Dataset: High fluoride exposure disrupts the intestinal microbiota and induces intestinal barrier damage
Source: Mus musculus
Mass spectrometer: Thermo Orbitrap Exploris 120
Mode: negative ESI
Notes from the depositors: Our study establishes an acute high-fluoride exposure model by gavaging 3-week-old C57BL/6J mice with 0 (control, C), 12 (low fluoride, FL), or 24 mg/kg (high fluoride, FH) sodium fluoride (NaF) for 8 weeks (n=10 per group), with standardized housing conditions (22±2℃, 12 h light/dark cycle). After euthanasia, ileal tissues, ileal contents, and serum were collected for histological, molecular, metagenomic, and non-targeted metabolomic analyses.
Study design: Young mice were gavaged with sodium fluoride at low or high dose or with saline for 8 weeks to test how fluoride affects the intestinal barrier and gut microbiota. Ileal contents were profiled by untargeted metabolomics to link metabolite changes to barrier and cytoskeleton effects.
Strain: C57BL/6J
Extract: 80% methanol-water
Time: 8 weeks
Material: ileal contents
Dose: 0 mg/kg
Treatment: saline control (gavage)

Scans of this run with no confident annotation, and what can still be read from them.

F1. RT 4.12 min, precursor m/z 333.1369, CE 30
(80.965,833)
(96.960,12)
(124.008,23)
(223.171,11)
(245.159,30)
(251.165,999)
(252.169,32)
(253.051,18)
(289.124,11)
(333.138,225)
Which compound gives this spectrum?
Tentative formulas, best first: C15H25O6S- (70% of fragment height). If right, neutral C15H26O6S, [M-H]-.

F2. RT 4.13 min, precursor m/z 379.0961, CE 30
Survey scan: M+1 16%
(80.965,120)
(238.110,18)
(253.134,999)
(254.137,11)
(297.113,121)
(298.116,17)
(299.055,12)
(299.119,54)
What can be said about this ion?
Tentative formulas, best first: C17H19N2O6S- (71% of fragment height). If right, neutral C17H20N2O6S, [M-H]-.

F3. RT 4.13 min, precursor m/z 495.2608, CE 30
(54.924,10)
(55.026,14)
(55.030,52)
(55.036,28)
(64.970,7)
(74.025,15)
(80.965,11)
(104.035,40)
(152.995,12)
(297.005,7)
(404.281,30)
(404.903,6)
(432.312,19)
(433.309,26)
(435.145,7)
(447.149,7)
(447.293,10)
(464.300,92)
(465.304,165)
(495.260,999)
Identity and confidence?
Not annotated.

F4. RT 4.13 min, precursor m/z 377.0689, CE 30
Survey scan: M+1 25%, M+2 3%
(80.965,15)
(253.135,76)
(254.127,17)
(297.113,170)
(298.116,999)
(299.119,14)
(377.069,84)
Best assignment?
Mass differences fit SO3 to 297.113. Ion formula C18H17O7S-; adduct and structure open. A better scan would help confirm this. Some main peaks are unassigned, so the spectrum may be mixed.

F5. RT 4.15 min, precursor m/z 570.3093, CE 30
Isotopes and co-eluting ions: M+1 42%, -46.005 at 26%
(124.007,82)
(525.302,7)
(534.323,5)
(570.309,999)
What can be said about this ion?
Best ion formula, uncertain: C29H48NO8S-. Estimated probability 0.89.

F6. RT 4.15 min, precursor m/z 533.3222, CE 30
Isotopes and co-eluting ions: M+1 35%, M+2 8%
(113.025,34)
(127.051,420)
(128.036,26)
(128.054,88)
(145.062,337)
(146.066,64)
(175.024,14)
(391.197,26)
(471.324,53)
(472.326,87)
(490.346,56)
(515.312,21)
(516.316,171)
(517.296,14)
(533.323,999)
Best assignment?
Best ion formula, uncertain: C29H45N2O7-. Another ion of the same compound would help confirm this. Estimated probability 0.72.

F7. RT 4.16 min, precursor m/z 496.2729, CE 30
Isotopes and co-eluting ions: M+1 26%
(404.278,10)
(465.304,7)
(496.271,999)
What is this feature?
Best ion formula, uncertain: C26H42NO6S-. Another ion of the same compound would help confirm this.

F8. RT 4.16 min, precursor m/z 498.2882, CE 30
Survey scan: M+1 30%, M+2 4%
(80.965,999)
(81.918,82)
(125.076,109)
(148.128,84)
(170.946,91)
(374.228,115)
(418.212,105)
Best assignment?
Best ion formula, uncertain: C26H44NO6S-. Estimated probability 0.74.

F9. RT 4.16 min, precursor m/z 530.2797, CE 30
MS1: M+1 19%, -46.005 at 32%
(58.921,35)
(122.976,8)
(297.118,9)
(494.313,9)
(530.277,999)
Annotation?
Best ion formula, uncertain: C26H44NO8S-. A better scan would help confirm this.

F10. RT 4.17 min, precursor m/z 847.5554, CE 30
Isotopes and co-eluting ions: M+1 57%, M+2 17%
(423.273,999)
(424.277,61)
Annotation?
Best ion formula, uncertain: C48H79O12-.

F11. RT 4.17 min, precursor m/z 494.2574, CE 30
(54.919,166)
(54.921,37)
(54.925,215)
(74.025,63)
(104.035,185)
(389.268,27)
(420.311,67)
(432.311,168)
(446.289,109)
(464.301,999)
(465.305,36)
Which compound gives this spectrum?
Unassigned. The spectrum may be mixed.

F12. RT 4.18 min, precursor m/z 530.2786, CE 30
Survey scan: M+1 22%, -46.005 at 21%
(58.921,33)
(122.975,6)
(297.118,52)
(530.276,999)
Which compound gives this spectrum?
Best ion formula, uncertain: C26H44NO8S-. A better scan would help confirm this.

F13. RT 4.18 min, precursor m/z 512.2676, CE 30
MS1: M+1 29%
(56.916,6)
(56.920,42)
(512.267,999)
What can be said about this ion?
Best ion formula, uncertain: C26H42NO7S-. Another ion of the same compound would help confirm this.

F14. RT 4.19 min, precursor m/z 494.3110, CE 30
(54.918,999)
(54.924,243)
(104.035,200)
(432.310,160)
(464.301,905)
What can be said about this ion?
Mass differences fit CH2O to 464.301. Ion formula C27H44NO7-; adduct and structure open. The spectrum may be mixed.

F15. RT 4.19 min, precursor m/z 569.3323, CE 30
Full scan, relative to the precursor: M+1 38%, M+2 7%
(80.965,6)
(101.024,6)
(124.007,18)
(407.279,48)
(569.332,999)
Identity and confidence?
Mass differences fit C6H10O5 to 407.279. C30H49O10-; most likely C30H50O10 as [M-H]-. No structure assigned. Class: Steroids and steroid derivatives. Estimated probability 0.80.
Candidates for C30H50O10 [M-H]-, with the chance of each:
  CC(CCC(=O)O)C1CCC2C3C(O)CC4CC(OC5OC(CO)C(O)C(O)C5O)CCC4(C)C3CC(O)C12C (13%)
  beta-galactosyl-cholate, CC(CCC(=O)OC1OC(CO)C(O)C(O)C1O)C1CCC2C3C(O)CC4CC(O)CCC4(C)C3CC(O)C12C (5%)
  CC(CCC(=O)O)C1CCC2C3C(O)C(O)C4CC(OC5OC(CO)C(O)C(O)C5O)CCC4(C)C3CCC12C (4%)
  other (78%)

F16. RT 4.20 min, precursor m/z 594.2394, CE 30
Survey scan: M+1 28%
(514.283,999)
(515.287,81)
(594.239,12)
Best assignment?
Mass differences fit SO3 to 514.283. C26H44NO10S2-; most likely C26H45NO10S2 as [M-H]-. No structure assigned. Class: Steroids and steroid derivatives. Estimated probability 0.89.
Candidates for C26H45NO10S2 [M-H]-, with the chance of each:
  CC(CCC(=O)NCCS(=O)(=O)O)C1CCC2C3C(OS(=O)(=O)O)CC4CC(O)CCC4(C)C3CC(O)C12C (12%)
  CC(CCC(=O)NCCS(=O)(=O)O)C1CCC2C3C(OS(=O)(=O)O)C(O)C4CC(O)CCC4(C)C3CCC12C (10%)
  3-Sulfocholyltaurine, CC(CCC(=O)NCCS(=O)(=O)O)C1CCC2C3C(O)CC4CC(OS(=O)(=O)O)CCC4(C)C3CC(O)C12C (10%)
  other (68%)

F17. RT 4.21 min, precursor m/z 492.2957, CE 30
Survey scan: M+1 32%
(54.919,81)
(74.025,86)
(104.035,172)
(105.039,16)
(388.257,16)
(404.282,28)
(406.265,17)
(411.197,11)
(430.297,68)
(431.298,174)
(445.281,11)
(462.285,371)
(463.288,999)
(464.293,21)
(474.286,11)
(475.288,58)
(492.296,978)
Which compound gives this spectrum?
Mass differences fit CH2O to 462.285. Best ion formula, uncertain: C27H42NO7-.

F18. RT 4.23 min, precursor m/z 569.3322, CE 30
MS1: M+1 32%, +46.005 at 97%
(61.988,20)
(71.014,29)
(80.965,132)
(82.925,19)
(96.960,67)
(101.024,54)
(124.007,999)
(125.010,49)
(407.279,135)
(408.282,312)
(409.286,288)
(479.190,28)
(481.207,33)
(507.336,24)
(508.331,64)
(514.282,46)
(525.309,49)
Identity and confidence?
Mass differences fit C6H10O5 to 407.279. Best ion formula, uncertain: C30H49O10-. A better scan would help confirm this. Some main peaks are unassigned, so the spectrum may be mixed.

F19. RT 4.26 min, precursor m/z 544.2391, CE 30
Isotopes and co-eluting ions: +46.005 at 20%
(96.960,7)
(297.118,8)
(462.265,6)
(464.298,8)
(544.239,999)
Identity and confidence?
Best ion formula, uncertain: C26H42NO7S2-. Another ion of the same compound would help confirm this.

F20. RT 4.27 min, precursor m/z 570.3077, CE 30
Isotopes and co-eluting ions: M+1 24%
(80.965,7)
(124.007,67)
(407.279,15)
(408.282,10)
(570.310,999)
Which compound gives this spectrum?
C29H48NO8S-; most likely C29H49NO8S as [M-H]-. No structure assigned. A better scan would help confirm this. Estimated probability 0.78.

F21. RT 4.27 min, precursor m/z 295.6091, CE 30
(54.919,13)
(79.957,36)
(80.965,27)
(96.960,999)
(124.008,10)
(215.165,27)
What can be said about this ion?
Likely inorganic or metal-containing ion. Estimated probability 0.80.

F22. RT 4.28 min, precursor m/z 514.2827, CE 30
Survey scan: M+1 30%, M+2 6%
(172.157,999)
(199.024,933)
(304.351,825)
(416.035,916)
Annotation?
Best ion formula, uncertain: C26H44NO7S-. May be an in-source fragment. Some main peaks are unassigned, so the spectrum may be mixed.
